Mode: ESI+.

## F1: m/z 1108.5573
1108.5496 <999> precursor
1048.5272 <169> C50H82NO22+
255.2148 <101>
1030.5157 <96> C50H80NO21+
1049.5450 <96> C51H85O22+
145.0488 <90> C6H9O4+
178.1283 <88>
1049.4612 <85>
500.0944 <81>
997.9861 <79>
Annotation: Tentative composition C52H86NO24+. This scan alone may not settle the call. Eluted at 193 s.

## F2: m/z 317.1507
149.0602 <999> C9H9O2+
194.0820 <413> C10H12NO3+
148.0760 <280> C9H10NO+
136.0758 <148> C8H10NO+
289.1637 <85>
217.0588 <83>
291.0279 <83>
143.1134 <80>
198.0944 <78>
232.9433 <78>
Annotation: Likely formula C17H20N2O4 ([M+H]+, ion C17H21N2O4+). Eluted at 194 s.

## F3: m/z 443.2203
177.0555 <999> C10H9O3+
443.2220 <518> precursor
267.1752 <505> C19H23O+
145.0298 <233> C9H5O2+
250.1493 <201>
86.0975 <139> C5H12N+
178.0541 <120>
134.0393 <84>
99.0741 <78>
182.0198 <78>
Annotation: Ion formula C24H31N2O6+; adduct and structure open. This scan alone may not settle the call. Eluted at 199 s.

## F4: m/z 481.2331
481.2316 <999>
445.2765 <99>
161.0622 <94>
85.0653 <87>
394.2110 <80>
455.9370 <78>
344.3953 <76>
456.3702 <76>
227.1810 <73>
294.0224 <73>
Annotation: Tentative composition C25H34N2NaO6+. This ion alone may not settle the call. Eluted at 199 s.

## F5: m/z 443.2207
177.0544 <999> C10H9O3+
267.1706 <456> C14H23N2O3+
443.2210 <445> precursor
441.2525 <173>
268.1740 <164>
137.0621 <128>
145.0279 <128> C9H5O2+
250.1495 <125>
119.0504 <100> C8H7O+
146.0390 <100>
Annotation: Ion formula C24H31N2O6+; adduct and structure open. This scan alone may not settle the call. Eluted at 200 s.

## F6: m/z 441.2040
177.0561 <999> C10H9O3+
265.1602 <279> C19H21O+
178.0567 <240>
145.0268 <215>
441.2104 <189>
355.2296 <150>
295.0610 <118> C17H11O5+
405.1244 <115>
110.9784 <109>
265.1376 <106> C10H21N2O6+
Annotation: [M+H]+ of C24H28N2O6; probably Diferuloyl putrescine, COc1cc(C=CC(=O)NCCCCNC(=O)C=Cc2ccc(O)c(OC)c2)ccc1O or a near isomer. Eluted at 202 s.
Possible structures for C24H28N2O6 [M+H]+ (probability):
Diferuloyl putrescine, COc1cc(C=CC(=O)NCCCCNC(=O)C=Cc2ccc(O)c(OC)c2)ccc1O 47%
COc1ccc(C=CC(=O)NCCCCNC(=O)C=Cc2ccc(OC)c(O)c2)cc1O 8%
something else 45%

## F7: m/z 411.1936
177.0570 <999>
411.1899 <491> precursor
235.1450 <469> C13H19N2O2+
147.0446 <423> C9H7O2+
265.1598 <240> C19H21O+
261.1316 <82>
145.0281 <79> C9H5O2+
146.0322 <67>
148.0470 <62>
253.1000 <62> C20H13+
Annotation: Tentatively COc1cc(C=CC(=O)NCCCCNC(=O)C=Cc2ccc(O)cc2)ccc1O (C23H26N2O5, [M+H]+). Class: Cinnamic acids and derivatives. Eluted at 205 s.
Possible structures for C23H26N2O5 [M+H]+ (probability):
COc1cc(C=CC(=O)NCCCCNC(=O)C=Cc2ccc(O)cc2)ccc1O 67%
Coumaroyl feruloylputrescine, COc1cc(C=CC(=O)N(CCCCN)C(=O)C=Cc2ccc(O)cc2)ccc1O 4%
something else 29%

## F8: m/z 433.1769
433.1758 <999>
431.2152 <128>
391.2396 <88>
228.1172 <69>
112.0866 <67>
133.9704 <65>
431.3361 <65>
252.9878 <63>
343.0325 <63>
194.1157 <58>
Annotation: Ion formula C23H26N2NaO5+; adduct and structure open. This ion alone may not settle the call. Eluted at 205 s.

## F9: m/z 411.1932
177.0555 <999> C10H9O3+
411.1952 <694> precursor
235.1480 <657> C18H19+
147.0445 <390> C9H7O2+
265.1562 <283> C14H21N2O3+
145.0295 <261> C9H5O2+
266.1540 <188> C18H20NO+
178.0622 <70>
364.3970 <68>
318.1795 <64>
Annotation: Likely formula C23H26N2O5 ([M+H]+, ion C23H27N2O5+). Eluted at 206 s.
Possible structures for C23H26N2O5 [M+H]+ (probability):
COc1cc(C=CC(=O)NCCCCNC(=O)C=Cc2ccc(O)cc2)ccc1O 40%
Coumaroyl feruloylputrescine, COc1cc(C=CC(=O)N(CCCCN)C(=O)C=Cc2ccc(O)cc2)ccc1O 4%
something else 56%

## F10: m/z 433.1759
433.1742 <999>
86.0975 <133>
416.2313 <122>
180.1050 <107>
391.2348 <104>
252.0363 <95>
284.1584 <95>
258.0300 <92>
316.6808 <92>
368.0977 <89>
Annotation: Tentative composition C23H26N2NaO5+. This ion alone may not settle the call. Eluted at 206 s.

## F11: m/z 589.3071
343.1683 <999> C24H23O2+
589.3010 <712> precursor
587.2904 <236>
344.1662 <183> C23H22NO2+
466.2361 <128>
269.1277 <57> C16H17N2O2+
464.2239 <51> C31H30NO3+
164.0721 <49>
270.1339 <46> C13H20NO5+
297.1316 <37>
Annotation: Tentatively C=CC1=C(C)C(CC2=NC(=Cc3[nH]c(CC4NC(=O)C(C)=C4CC)c(C)c3CCC(=O)O)C(CCC(=O)O)=C2C)NC1=O (C33H40N4O6, [M+H]+). Class: Tetrapyrroles and derivatives. Eluted at 216 s.
Possible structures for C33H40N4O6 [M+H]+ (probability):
C=CC1=C(C)C(CC2=NC(=Cc3[nH]c(CC4NC(=O)C(C)=C4CC)c(C)c3CCC(=O)O)C(CCC(=O)O)=C2C)NC1=O 56%
something else 44%

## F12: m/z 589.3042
343.1679 <999>
589.3041 <694> precursor
344.1707 <224>
587.2904 <115>
164.0729 <59>
464.2229 <56> C31H30NO3+
465.2254 <50> C28H33O6+
467.2465 <30>
345.1692 <29>
206.1192 <29>
Annotation: Tentatively C=CC1=C(C)C(CC2=NC(=Cc3[nH]c(CC4NC(=O)C(C)=C4CC)c(C)c3CCC(=O)O)C(CCC(=O)O)=C2C)NC1=O (C33H40N4O6, [M+H]+). Class: Tetrapyrroles and derivatives. Eluted at 217 s.
Possible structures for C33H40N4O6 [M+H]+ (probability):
C=CC1=C(C)C(CC2=NC(=Cc3[nH]c(CC4NC(=O)C(C)=C4CC)c(C)c3CCC(=O)O)C(CCC(=O)O)=C2C)NC1=O 59%
something else 41%

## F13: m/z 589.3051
343.1682 <999>
589.3030 <629> precursor
344.1711 <200>
587.2841 <79>
211.1268 <49>
465.2206 <45> C30H29N2O3+
164.0738 <45>
464.2194 <39>
466.2357 <25>
Annotation: Tentatively C=CC1=C(C)C(CC2=NC(=Cc3[nH]c(CC4NC(=O)C(C)=C4CC)c(C)c3CCC(=O)O)C(CCC(=O)O)=C2C)NC1=O (C33H40N4O6, [M+H]+). Class: Tetrapyrroles and derivatives. Eluted at 218 s.
Possible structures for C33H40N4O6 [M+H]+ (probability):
C=CC1=C(C)C(CC2=NC(=Cc3[nH]c(CC4NC(=O)C(C)=C4CC)c(C)c3CCC(=O)O)C(CCC(=O)O)=C2C)NC1=O 59%
something else 41%

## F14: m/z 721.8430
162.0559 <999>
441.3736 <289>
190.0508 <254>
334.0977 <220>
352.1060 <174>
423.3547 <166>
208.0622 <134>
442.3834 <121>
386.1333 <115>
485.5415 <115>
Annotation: Not annotated. Eluted at 220 s.

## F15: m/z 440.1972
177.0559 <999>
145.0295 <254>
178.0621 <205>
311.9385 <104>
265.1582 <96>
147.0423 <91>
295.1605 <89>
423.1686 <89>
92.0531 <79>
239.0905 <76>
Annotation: No annotation. Eluted at 229 s.

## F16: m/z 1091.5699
423.3659 <999>
1091.5687 <580> precursor
424.3684 <414>
405.3575 <231> C23H49O5+
163.0603 <221> C6H11O5+
141.0178 <197> C6H5O4+
767.4584 <175> C41H67O13+
599.3901 <158>
441.3731 <157> C30H49O2+
339.0956 <140>
Annotation: Likely formula C53H86O23 ([M+H]+, ion C53H87O23+). Eluted at 230 s.
Possible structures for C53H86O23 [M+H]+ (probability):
CC1(C)CC(OC2OCC(O)C(O)C2O)C2(C)CCC3(C)C(=CCC4C5(C)CCC(OC6OC(C(=O)O)C(O)C(O)C6OC6OC(CO)C(O)C(O)C6OC6OC(CO)C(O)C(O)C6O)C(C)(CO)C5CCC43C)C2C1 (in silico) 9%
CC1(C)CC2C3=CCC4C5(C)CCC(OC6OC(C(=O)O)C(O)C(O)C6OC6OC(CO)C(O)C(O)C6OC6OC(CO)C(O)C(O)C6O)C(C)(CO)C5CCC4(C)C3(C)CCC2(C)CC1OC1OCC(O)C(O)C1O 8%
something else 83%

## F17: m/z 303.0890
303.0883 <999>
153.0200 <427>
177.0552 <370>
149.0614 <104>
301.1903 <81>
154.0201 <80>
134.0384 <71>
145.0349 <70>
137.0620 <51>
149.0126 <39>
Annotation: Ion formula C16H15O6+; adduct and structure open. This scan alone may not settle the call. Eluted at 231 s.

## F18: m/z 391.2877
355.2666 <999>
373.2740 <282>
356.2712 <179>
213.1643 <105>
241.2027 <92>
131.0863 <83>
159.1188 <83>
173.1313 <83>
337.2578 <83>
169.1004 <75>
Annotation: Tentative composition C24H39O4+. Eluted at 236 s.

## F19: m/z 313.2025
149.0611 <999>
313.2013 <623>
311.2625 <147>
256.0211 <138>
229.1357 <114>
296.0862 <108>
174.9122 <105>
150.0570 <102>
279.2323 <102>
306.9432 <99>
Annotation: Tentative composition C17H29O5+. This scan alone may not settle the call. Eluted at 239 s.

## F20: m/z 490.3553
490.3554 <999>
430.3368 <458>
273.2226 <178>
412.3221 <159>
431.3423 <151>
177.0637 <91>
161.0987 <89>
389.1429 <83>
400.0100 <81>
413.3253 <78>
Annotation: Ion formula C29H48NO5+; adduct and structure open. This scan alone may not settle the call. Eluted at 243 s.

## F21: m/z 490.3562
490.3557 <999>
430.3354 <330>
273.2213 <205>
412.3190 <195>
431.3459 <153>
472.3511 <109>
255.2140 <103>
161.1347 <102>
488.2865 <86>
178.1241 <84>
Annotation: Tentative composition C29H48NO5+. This scan alone may not settle the call. Eluted at 244 s.

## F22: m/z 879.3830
879.3862 <999> precursor
177.0576 <497>
291.1392 <493> C20H19O2+
351.0880 <409>
439.1913 <327>
265.1644 <194>
115.0891 <148>
325.1094 <148>
145.0305 <130>
352.0948 <127>
Annotation: Likely formula C48H54N4O12 ([M+H]+, ion C48H55N4O12+). This scan alone may not settle the call. Eluted at 245 s.

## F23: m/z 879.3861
177.0556 <999> C10H9O3+
879.3819 <776> precursor
291.1348 <400> C15H19N2O4+
325.1107 <333>
351.0861 <287>
439.1954 <251>
145.0312 <150>
178.0620 <150> C8H8N3O2+
323.0964 <143>
307.0977 <120>
Annotation: Likely formula C48H54N4O12 ([M+H]+, ion C48H55N4O12+). This scan alone may not settle the call. Eluted at 246 s.

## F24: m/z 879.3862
177.0561 <999> C10H9O3+
879.3831 <953> precursor
703.3386 <330>
439.1880 <310>
163.0401 <250> C9H7O3+
351.0974 <218>
440.1812 <214> C23H26N3O6+
422.1624 <198>
145.0290 <195> C9H5O2+
325.1051 <191>
Annotation: Likely formula C48H54N4O12 ([M+H]+, ion C48H55N4O12+). This scan alone may not settle the call. Eluted at 248 s.

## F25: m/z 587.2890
343.1697 <999> C24H23O2+
587.2918 <748>
585.2881 <405>
463.2105 <298> C28H31O6+
462.2034 <275>
464.2294 <173>
331.1734 <161>
344.1753 <154>
360.2030 <152>
345.1823 <142>
Annotation: Likely formula C33H38N4O6 ([M+H]+, ion C33H39N4O6+). Class: Tetrapyrroles and derivatives. This scan alone may not settle the call. Eluted at 251 s.
Possible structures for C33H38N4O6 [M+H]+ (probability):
C=CC1=C(C)C(Cc2[nH]c(C=c3[nH]c(=CC4=NC(=O)C(C)C4=CC)c(C)c3CCC(=O)O)c(CCC(=O)O)c2C)NC1=O 42%
something else 58%

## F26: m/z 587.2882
343.1701 <999> C24H23O2+
587.2803 <457> precursor
344.1784 <405> C22H22N3O+
463.2117 <362> C28H31O6+
465.2283 <342>
464.2214 <316>
462.2062 <297>
585.3124 <269>
466.2340 <247> C26H32N3O5+
331.1699 <191> C23H23O2+
Annotation: Tentative composition C33H39N4O6+. Eluted at 252 s.
Possible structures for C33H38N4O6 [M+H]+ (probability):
Phycourobilin, C=CC1=C(C)C(CC2=NC(=Cc3[nH]c(CC4NC(=O)C(C)=C4C=C)c(C)c3CCC(=O)O)C(CCC(=O)O)=C2C)NC1=O 20%
C=CC1=C(C)C(Cc2[nH]c(C=c3[nH]c(=CC4=NC(=O)C(C)C4=CC)c(C)c3CCC(=O)O)c(CCC(=O)O)c2C)NC1=O 10%
something else 70%

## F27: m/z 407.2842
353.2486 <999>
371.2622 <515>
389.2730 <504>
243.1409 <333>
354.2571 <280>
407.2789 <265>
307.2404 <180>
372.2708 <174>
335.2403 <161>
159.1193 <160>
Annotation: Neutral losses: H2O to 389.2730, 2 H2O to 371.2622. Eluted at 254 s.

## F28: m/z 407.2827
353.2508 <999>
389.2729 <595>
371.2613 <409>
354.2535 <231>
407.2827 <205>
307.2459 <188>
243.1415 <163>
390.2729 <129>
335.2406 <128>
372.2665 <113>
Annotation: Ion formula C24H39O5+; adduct and structure open. This scan alone may not settle the call. Eluted at 255 s.

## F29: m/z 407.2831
353.2505 <999> C24H33O2+
389.2719 <531> C24H37O4+
371.2618 <440>
243.1422 <280>
307.2474 <226> C16H35O5+
354.2511 <215>
407.2834 <212> precursor
390.2750 <179>
213.1674 <150>
335.2355 <106> C24H31O+
Annotation: Ion formula C24H39O5+; adduct and structure open. Class: Steroids and steroid derivatives. This scan alone may not settle the call. Eluted at 255 s.

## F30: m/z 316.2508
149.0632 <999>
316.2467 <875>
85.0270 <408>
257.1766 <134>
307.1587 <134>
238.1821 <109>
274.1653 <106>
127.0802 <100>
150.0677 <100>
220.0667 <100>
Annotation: Ion formula C17H34NO4+; adduct and structure open. This scan alone may not settle the call. Eluted at 261 s.

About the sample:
Species: Homo sapiens
Acquired on: impact
Extract: ethanol-water (9:1)
Time: day 12
Clinical group: healthy
Material: feces
Method: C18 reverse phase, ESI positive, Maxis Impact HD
Dataset: Malawi Legume Study
